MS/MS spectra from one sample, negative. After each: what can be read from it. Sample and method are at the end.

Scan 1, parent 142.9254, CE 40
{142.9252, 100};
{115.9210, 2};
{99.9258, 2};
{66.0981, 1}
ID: Tentative composition C3BrN2-. A better scan would help confirm this. Elutes at 11.9 min.

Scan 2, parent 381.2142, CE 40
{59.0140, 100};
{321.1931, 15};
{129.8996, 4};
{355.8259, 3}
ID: Mass differences fit C2H4O2 to 321.1931. Tentative composition C17H33O9-. A better scan would help confirm this. Confidence 0.76. Elutes at 11.9 min.

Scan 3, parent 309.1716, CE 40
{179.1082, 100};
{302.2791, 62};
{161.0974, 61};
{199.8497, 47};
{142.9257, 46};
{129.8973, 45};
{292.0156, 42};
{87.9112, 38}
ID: Tentative composition C17H25O5-. Much of the strong signal is not assigned to this ion. The spectrum may be mixed. Elutes at 12.0 min.

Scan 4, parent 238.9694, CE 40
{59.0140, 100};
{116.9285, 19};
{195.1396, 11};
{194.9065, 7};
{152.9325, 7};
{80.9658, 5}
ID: Candidate ion formulas, none certain: C6H7O6S2- 0.28. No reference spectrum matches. The spectrum may be mixed. Elutes at 12.0 min.

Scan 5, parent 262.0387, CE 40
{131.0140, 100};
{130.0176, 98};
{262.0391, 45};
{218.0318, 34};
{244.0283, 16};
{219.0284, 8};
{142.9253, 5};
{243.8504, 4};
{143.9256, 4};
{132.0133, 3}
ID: Reads as metal adduct ion. Confidence 0.60. Elutes at 12.0 min.

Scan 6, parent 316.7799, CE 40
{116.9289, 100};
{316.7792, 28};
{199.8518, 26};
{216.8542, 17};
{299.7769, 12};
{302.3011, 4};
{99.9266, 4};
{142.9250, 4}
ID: Reads as inorganic or metal-containing ion. Confidence 0.80. Elutes at 12.0 min.

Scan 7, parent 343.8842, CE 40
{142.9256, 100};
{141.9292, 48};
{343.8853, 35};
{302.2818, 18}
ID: Reads as inorganic or metal-containing ion. Confidence 0.80. Elutes at 12.0 min.

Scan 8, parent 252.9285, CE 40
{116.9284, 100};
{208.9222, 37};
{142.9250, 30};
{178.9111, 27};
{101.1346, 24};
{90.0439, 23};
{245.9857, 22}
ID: Reads as inorganic or metal-containing ion. Confidence 0.80. The spectrum may be mixed. Elutes at 12.0 min.

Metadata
Species: Mus musculus
Instrument: Thermo Q Exactive HF hybrid Orbitrap
Sample metadata: genotype: wild type; material: anterior cingulate cortex; strain: FVB129 (wild-type control for FMR1); treatment: WT; sample source: Anterior Cingulate Cortex; chromatography: Reversed phase; Thermo Hypersil GOLD aQ (100 x 2.1mm,1.9um)
Title: Metabolic analysis of Anterior Cingulate Cortex in two Autism Spectrum Disorder mouse models
Repository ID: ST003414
